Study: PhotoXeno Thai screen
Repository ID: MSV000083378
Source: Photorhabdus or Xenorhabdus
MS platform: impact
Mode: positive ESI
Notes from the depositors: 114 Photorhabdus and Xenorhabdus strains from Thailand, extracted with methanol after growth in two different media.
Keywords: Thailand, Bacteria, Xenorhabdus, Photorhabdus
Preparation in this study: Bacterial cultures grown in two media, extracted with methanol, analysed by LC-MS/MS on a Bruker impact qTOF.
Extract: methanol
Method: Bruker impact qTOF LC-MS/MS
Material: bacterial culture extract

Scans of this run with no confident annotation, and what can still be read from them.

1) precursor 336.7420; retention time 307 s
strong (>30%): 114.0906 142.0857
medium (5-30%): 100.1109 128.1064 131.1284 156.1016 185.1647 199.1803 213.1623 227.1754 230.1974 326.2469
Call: Small ions: 131.1284 C5H15N4+, 100.1109 C6H14N+.

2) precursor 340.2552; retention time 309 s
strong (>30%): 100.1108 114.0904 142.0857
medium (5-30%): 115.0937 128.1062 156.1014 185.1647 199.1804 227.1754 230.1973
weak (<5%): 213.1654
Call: Small ions: 100.1108 C6H14N+. Candidate ion formulas, none certain: C18H34N3O3+ (84% of fragment height).

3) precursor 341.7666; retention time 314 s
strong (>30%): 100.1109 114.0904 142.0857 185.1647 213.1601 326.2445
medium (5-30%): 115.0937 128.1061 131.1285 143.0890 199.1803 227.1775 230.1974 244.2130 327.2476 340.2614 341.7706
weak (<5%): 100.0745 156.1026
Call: Small ions: 131.1285 C5H15N4+, 100.1109 C6H14N+.

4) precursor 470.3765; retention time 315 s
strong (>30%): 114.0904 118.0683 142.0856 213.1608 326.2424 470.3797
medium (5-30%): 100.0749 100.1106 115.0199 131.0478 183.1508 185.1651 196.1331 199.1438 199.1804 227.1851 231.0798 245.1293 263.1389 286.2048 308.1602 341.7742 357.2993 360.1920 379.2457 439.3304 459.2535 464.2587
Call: Small ions: 100.1106 C6H14N+.

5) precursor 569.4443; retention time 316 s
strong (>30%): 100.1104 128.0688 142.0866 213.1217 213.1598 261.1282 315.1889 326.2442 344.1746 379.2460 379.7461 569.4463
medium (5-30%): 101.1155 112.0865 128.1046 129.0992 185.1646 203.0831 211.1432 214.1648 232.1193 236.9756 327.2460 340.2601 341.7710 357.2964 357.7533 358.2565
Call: Small ions: 100.1104 C6H14N+.

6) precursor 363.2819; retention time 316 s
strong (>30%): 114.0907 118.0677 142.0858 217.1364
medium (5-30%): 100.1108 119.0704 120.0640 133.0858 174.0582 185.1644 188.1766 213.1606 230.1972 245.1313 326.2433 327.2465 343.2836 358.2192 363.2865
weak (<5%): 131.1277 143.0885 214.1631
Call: Small ions: 120.0640 C4H10NO3+, 100.1108 C6H14N+.

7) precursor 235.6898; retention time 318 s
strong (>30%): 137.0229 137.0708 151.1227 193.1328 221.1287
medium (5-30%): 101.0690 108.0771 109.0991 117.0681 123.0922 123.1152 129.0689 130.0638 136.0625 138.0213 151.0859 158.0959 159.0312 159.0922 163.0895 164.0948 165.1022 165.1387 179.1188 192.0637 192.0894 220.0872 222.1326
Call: Unknown.

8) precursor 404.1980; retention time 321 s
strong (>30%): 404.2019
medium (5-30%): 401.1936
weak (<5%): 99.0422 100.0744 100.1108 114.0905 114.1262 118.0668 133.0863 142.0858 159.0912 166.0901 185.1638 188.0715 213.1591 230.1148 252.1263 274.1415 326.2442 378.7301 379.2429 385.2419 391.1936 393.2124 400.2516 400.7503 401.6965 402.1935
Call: Small ions: 114.1262 C7H16N+, 100.1108 C6H14N+.
